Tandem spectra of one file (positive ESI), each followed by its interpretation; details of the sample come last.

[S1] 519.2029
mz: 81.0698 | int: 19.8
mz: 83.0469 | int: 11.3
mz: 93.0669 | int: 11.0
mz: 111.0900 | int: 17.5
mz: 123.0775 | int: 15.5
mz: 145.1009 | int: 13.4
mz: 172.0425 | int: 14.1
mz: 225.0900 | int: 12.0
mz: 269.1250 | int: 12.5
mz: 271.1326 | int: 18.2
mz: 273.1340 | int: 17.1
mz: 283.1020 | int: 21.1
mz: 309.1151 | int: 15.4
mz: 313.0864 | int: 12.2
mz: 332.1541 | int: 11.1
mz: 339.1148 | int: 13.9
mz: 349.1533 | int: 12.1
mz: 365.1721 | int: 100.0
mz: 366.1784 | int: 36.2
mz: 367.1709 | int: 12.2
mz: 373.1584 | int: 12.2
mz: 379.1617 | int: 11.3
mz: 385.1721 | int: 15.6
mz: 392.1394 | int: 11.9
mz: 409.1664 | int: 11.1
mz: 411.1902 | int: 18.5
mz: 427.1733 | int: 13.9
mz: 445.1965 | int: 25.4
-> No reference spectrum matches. No formula scored well. Low-mass fragments fit 145.1009 C11H13+, 81.0698 C6H9+. RT 15.2 min.

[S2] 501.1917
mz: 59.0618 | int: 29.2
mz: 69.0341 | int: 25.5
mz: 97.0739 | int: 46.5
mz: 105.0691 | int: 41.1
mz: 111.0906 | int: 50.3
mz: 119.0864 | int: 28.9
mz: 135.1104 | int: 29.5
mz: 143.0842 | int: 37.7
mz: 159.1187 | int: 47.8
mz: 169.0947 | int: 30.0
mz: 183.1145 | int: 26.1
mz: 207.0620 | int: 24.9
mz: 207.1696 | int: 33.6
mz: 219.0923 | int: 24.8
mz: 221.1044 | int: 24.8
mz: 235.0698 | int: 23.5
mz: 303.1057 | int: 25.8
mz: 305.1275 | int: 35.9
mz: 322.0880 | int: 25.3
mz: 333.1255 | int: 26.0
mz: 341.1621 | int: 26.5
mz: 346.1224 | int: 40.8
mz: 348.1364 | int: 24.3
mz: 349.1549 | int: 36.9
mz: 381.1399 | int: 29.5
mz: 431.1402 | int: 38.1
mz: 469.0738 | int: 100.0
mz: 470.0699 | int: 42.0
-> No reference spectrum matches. No formula scored well. Low-mass fragments fit 105.0691 C8H9+, 69.0341 C4H5O+. RT 15.2 min.

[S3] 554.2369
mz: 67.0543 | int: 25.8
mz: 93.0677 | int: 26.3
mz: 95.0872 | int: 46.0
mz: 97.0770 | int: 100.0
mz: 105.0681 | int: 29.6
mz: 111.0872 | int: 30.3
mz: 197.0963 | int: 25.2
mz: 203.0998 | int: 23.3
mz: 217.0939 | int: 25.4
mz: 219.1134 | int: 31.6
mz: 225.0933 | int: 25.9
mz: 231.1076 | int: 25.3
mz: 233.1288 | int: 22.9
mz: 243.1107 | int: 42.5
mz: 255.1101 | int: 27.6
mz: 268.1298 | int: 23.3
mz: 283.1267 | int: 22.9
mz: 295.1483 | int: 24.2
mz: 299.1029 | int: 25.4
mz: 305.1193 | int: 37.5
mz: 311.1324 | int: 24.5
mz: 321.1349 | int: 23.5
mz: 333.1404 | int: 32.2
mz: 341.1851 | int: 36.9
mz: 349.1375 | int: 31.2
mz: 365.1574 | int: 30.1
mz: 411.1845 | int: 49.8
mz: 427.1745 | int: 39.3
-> Ion formula probably C30H36NO9+. A better scan would help confirm this. Estimated probability 0.78. RT 15.5 min.
Assigned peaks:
- 67.0543 C5H7+
- 105.0681 C8H9+
- 197.0963 C14H13O+
- 243.1107 C11H17NO5+•
- 255.1101 C12H17NO5+•
- 295.1483 C23H19+
- 299.1029 C21H15O2+
- 305.1193 C13H21O8+
- 311.1324 C12H23O9+
- 321.1349 C20H19NO3+•
- 333.1404 C14H23NO8+•
- 349.1375 C14H23NO9+•
- 365.1574 C19H25O7+
- 411.1845 C20H29NO8+•
- 427.1745 C24H27O7+

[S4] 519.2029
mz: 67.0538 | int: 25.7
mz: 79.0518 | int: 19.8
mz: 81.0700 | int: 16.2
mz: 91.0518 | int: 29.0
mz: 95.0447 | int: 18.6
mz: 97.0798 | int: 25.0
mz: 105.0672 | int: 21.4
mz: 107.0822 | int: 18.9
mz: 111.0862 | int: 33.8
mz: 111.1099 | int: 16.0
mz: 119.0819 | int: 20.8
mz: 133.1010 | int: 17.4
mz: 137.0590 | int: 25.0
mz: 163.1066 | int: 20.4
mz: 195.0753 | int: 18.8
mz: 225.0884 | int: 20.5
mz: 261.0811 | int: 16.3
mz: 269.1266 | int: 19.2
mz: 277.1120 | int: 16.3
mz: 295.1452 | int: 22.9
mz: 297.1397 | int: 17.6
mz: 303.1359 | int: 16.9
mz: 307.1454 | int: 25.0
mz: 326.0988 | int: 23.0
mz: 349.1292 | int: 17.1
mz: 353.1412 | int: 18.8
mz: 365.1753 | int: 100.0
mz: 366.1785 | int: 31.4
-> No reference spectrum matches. No formula scored well. Low-mass fragments fit 133.1010 C10H13+, 81.0700 C6H9+, 67.0538 C5H7+. RT 15.2 min.

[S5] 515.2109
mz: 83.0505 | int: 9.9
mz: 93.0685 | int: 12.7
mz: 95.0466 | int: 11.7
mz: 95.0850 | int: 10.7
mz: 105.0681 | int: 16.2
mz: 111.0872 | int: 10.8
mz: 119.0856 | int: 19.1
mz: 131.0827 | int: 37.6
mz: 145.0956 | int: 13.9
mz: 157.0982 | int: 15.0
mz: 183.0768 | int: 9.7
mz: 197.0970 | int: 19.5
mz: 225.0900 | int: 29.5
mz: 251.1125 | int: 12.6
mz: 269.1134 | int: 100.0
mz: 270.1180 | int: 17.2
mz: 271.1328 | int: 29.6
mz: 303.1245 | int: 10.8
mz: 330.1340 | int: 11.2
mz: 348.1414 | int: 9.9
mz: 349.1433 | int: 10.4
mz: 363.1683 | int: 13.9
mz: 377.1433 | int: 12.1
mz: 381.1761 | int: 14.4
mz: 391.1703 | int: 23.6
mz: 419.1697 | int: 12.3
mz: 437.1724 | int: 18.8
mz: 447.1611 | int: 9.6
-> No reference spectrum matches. No formula scored well. Low-mass fragments fit 145.0956 C6H13N2O2+, 119.0856 C9H11+, 95.0850 C7H11+. RT 15.0 min.

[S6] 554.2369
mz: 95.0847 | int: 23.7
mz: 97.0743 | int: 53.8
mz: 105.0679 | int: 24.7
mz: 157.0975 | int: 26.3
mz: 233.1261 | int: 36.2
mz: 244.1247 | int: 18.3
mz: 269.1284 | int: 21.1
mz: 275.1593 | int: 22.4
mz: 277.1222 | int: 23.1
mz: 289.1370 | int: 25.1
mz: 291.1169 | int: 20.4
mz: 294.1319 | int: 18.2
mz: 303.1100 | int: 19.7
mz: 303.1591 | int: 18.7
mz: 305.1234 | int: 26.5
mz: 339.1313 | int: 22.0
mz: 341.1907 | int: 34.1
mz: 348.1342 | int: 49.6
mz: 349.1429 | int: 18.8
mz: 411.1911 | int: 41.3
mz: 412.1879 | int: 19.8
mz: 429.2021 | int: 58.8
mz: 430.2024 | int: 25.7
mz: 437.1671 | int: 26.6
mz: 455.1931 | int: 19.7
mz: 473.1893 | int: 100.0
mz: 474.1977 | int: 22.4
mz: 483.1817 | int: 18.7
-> Ion formula probably C30H36NO9+. A better scan would help confirm this. Estimated probability 0.78. RT 15.5 min.
Assigned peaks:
- 95.0847 C7H11+
- 244.1247 C19H16+•
- 277.1222 C19H17O2+
- 291.1169 C23H15+
- 294.1319 C15H20NO5+
- 303.1100 C16H17NO5+•
- 303.1591 C18H23O4+
- 305.1234 C13H21O8+
- 339.1313 C16H21NO7+•
- 341.1907 C25H25O+
- 348.1342 C22H20O4+•
- 349.1429 C22H21O4+
- 411.1911 C28H27O3+
- 412.1879 C27H26NO3+
- 429.2021 C28H29O4+
- 437.1671 C21H27NO9+•
- 455.1931 C25H29NO7+•
- 474.1977 C29H30O6+•

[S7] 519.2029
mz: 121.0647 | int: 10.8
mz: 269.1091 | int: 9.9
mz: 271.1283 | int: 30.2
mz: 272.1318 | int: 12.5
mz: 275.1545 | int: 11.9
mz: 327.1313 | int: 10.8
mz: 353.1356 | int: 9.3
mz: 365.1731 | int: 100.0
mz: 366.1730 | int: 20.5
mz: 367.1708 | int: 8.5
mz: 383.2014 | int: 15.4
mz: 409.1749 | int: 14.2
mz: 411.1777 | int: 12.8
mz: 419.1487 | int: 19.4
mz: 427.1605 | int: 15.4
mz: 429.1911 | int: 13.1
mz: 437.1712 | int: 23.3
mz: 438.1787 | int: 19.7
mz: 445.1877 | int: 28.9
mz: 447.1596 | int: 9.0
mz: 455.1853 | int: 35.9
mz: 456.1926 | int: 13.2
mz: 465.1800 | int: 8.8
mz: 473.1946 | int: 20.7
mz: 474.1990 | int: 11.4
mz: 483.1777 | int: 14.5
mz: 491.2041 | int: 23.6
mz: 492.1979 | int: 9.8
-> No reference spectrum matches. No formula scored well. Mass differences fit CH2O2 to 473.1946, CH2O2 + H2O to 455.1853. RT 15.1 min.

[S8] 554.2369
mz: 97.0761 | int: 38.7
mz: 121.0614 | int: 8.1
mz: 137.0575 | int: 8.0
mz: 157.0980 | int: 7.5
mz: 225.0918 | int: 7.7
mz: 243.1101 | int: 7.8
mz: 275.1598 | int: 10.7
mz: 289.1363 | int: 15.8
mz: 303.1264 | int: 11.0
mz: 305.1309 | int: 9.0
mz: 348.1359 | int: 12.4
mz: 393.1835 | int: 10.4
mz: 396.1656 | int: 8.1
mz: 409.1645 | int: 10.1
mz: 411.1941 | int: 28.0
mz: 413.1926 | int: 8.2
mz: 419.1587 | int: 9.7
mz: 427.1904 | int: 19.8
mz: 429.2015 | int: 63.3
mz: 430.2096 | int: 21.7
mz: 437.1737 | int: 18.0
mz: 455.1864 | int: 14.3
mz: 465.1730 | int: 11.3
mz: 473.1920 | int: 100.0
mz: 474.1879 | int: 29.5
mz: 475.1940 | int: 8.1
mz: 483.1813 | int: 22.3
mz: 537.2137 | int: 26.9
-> Ion formula probably C30H36NO9+. Estimated probability 0.64. RT 15.5 min.
Assigned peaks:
- 348.1359 C22H20O4+•
- 393.1835 C28H25O2+
- 396.1656 C19H26NO8+
- 409.1645 C24H25O6+
- 411.1941 C28H27O3+
- 413.1926 C24H29O6+
- 427.1904 C28H27O4+
- 429.2015 C28H29O4+
- 430.2096 C28H30O4+•
- 437.1737 C29H25O4+
- 455.1864 C29H27O5+ (CH9NO4 lost)
- 465.1730 C26H27NO7+•
- 473.1920 C29H29O6+ (CH7NO3 lost)
- 474.1879 C28H28NO6+ (C2H8O3 lost)
- 483.1813 C30H27O6+ (H9NO3 lost)

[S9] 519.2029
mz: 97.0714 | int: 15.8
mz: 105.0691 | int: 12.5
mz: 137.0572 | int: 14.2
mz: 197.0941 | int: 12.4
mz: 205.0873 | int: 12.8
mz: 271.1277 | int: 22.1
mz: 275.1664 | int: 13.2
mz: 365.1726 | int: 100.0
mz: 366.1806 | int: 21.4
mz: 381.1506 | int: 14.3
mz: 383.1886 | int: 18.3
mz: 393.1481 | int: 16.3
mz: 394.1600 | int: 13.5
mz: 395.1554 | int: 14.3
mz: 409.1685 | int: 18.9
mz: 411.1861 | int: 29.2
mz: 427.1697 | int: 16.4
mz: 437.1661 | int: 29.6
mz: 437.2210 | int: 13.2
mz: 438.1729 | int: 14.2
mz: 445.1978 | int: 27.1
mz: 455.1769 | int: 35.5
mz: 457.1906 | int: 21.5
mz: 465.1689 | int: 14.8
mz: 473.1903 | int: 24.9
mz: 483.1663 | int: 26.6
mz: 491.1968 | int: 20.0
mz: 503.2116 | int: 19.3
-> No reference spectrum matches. No formula scored well. Mass differences fit 3 H2O to 465.1689. Low-mass fragments fit 105.0691 C8H9+. RT 15.2 min.

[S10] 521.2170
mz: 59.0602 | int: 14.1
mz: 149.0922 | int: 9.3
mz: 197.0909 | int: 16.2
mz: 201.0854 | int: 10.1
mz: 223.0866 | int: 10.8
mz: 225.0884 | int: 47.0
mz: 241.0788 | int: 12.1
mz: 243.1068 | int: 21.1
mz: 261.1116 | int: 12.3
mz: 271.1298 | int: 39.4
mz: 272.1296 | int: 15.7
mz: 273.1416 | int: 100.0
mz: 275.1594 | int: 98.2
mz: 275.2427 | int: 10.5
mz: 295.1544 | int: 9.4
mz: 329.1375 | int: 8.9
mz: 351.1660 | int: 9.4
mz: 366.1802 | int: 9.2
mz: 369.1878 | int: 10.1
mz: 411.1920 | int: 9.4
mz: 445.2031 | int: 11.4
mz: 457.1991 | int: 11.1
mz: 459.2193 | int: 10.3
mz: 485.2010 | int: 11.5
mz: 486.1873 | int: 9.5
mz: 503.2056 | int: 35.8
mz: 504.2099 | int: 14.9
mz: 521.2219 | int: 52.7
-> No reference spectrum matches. No formula scored well. Mass differences fit H2O to 503.2056, CH2O2 + H2O to 457.1991. Low-mass fragments fit 59.0602 C2H7N2+. RT 15.3 min.

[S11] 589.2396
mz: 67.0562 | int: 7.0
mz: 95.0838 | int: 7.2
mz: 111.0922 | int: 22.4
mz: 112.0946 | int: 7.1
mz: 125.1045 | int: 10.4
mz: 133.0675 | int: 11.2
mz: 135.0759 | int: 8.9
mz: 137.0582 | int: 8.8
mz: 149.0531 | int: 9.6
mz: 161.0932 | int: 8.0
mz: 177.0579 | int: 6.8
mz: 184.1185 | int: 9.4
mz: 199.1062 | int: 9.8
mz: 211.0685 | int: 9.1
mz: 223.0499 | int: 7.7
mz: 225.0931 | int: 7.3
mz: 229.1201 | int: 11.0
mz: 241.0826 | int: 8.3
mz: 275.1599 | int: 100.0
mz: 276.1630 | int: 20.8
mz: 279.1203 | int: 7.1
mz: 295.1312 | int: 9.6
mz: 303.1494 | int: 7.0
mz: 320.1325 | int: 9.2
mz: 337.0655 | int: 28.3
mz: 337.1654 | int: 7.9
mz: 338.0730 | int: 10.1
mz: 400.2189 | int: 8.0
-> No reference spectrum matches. No formula scored well. Low-mass fragments fit 111.0922 C6H11N2+. RT 15.4 min.

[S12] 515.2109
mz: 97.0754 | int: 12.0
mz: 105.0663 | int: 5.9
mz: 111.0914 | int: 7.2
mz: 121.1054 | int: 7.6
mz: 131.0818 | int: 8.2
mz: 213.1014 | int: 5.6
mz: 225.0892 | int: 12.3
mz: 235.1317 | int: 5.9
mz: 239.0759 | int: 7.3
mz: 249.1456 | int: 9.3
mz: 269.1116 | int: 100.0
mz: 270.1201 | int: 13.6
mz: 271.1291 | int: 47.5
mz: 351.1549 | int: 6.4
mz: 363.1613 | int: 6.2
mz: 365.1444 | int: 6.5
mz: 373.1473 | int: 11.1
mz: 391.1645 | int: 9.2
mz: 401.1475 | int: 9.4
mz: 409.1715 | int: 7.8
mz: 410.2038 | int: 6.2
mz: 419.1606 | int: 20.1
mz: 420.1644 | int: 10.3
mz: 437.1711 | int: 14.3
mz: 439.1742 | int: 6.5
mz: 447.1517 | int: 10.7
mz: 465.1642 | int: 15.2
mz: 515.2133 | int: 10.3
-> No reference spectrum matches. Formula candidates: C25H31N4O8+ 0.25; C21H37N2NaO9P+ 0.08. Low-mass fragments fit 111.0914 C6H11N2+, 97.0754 C5H9N2+. RT 15.1 min.

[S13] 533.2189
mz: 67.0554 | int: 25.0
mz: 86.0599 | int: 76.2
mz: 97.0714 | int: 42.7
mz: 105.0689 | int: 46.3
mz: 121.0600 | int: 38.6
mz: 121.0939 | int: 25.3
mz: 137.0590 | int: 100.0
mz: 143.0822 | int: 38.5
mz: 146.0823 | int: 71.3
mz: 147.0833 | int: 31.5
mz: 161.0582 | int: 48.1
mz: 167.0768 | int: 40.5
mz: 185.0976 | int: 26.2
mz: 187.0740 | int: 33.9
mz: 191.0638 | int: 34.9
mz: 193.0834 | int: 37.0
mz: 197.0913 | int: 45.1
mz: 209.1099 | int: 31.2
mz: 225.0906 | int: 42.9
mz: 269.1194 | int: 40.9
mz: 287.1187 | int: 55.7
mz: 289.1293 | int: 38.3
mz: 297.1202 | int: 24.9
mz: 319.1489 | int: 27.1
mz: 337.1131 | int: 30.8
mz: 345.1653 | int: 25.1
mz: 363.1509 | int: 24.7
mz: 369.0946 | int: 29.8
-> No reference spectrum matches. No formula scored well. Low-mass fragments fit 86.0599 C4H8NO+. RT 15.0 min.

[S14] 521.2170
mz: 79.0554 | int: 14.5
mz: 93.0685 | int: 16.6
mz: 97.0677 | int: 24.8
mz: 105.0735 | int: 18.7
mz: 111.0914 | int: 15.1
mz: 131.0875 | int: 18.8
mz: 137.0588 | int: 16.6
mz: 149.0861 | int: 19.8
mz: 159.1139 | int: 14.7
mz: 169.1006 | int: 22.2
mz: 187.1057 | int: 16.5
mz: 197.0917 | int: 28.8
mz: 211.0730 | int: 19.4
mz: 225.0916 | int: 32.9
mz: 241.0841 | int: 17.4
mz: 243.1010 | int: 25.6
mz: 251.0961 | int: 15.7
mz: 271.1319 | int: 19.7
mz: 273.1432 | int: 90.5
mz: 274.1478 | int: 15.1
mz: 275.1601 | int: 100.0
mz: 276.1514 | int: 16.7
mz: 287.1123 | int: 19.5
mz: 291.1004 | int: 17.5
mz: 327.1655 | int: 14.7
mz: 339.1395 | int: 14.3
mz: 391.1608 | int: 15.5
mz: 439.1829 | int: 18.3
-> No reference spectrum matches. No formula scored well. Low-mass fragments fit 169.1006 C13H13+, 111.0914 C6H11N2+. RT 15.3 min.

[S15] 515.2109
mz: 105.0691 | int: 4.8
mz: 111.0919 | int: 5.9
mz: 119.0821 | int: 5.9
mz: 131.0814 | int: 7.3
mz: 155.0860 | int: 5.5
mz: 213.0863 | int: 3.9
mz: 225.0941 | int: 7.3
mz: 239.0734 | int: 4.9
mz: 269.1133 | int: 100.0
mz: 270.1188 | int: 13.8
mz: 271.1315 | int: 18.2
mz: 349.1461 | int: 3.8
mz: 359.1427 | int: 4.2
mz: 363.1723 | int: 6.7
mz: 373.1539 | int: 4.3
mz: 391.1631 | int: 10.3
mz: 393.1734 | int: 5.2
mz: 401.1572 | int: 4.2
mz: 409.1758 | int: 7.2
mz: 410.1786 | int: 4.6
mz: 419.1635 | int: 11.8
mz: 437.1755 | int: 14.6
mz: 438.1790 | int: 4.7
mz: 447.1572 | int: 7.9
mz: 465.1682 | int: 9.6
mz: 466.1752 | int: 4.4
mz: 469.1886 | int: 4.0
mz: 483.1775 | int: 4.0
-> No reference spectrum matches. No formula scored well. Low-mass fragments fit 155.0860 C12H11+, 111.0919 C6H11N2+. RT 15.0 min.

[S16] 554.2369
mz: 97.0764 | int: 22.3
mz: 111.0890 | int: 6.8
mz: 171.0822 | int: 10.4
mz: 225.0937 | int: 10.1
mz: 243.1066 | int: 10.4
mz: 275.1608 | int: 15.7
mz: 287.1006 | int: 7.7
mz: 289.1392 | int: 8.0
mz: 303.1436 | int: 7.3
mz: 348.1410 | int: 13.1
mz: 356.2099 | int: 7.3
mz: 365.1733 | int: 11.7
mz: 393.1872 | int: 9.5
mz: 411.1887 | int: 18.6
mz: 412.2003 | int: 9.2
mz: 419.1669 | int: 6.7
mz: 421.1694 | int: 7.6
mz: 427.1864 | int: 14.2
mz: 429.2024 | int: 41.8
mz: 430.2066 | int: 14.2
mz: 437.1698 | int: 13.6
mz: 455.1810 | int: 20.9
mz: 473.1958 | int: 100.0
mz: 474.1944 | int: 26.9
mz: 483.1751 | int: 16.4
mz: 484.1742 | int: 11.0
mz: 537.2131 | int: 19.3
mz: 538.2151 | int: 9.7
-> Ion formula probably C30H36NO9+. Estimated probability 0.80. RT 15.4 min.
Assigned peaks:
- 243.1066 C8H19O8+
- 275.1608 C17H23O3+
- 303.1436 C14H23O7+
- 348.1410 C18H22NO6+
- 365.1733 C23H25O4+
- 393.1872 C21H29O7+
- 411.1887 C20H29NO8+•
- 419.1669 C22H27O8+
- 427.1864 C28H27O4+
- 429.2024 C28H29O4+
- 437.1698 C29H25O4+
- 455.1810 C29H27O5+ (CH9NO4 lost)
- 473.1958 C29H29O6+ (CH7NO3 lost)
- 483.1751 C30H27O6+ (H9NO3 lost)
- 484.1742 C29H26NO6+ (CH10O3 lost)
- 537.2131 C30H33O9+ (NH3 lost)

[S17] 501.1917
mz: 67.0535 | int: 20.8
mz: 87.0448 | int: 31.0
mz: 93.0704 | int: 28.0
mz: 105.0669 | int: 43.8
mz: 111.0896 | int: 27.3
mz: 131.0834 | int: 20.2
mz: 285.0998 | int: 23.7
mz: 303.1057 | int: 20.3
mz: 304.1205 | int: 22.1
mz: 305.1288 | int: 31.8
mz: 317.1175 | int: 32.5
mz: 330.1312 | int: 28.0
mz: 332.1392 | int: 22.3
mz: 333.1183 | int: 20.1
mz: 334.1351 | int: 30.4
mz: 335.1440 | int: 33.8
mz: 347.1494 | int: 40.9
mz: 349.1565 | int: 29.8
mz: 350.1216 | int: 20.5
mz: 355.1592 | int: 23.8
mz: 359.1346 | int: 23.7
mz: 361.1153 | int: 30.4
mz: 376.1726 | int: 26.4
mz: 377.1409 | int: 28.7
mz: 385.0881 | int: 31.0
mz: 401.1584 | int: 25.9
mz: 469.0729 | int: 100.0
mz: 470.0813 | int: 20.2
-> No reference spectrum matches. No formula scored well. Low-mass fragments fit 93.0704 C7H9+, 87.0448 C4H7O2+, 67.0535 C5H7+. RT 15.1 min.

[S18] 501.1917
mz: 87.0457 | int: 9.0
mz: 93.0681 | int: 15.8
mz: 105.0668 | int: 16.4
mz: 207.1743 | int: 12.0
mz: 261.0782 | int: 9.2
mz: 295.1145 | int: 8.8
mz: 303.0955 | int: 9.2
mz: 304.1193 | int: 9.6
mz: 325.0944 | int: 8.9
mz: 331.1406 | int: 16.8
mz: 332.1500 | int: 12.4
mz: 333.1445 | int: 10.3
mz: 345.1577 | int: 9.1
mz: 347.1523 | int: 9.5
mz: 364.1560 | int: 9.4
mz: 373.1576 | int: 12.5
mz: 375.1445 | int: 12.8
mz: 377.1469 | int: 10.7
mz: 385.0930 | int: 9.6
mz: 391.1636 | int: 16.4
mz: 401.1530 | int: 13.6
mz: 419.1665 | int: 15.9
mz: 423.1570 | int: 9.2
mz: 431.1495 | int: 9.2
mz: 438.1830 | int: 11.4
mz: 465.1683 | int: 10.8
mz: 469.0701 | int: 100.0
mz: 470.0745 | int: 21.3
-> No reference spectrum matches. No formula scored well. Mass differences fit 2 H2O to 465.1683. RT 15.1 min.

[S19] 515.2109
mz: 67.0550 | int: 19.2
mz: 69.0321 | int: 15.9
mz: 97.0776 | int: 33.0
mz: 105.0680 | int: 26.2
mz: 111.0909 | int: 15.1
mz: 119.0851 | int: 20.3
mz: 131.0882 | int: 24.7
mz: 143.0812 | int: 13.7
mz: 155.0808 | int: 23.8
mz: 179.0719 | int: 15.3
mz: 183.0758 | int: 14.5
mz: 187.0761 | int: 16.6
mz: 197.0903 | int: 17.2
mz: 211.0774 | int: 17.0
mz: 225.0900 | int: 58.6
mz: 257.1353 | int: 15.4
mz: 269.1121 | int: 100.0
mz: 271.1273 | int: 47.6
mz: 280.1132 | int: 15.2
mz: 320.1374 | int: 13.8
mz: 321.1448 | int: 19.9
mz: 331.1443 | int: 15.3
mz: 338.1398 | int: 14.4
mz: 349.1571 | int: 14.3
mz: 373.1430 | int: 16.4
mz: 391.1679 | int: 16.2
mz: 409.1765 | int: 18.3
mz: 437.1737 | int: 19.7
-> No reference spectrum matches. No formula scored well. Low-mass fragments fit 119.0851 C9H11+, 111.0909 C6H11N2+, 67.0550 C5H7+. RT 15.1 min.

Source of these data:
Organism: Sarcandra hainanensis
MS platform: 6520B Q-TOF LC/MS
Material: plant extract
Study: UPLC-MS/MS data of Sarcandra hainanensis extract
Accession: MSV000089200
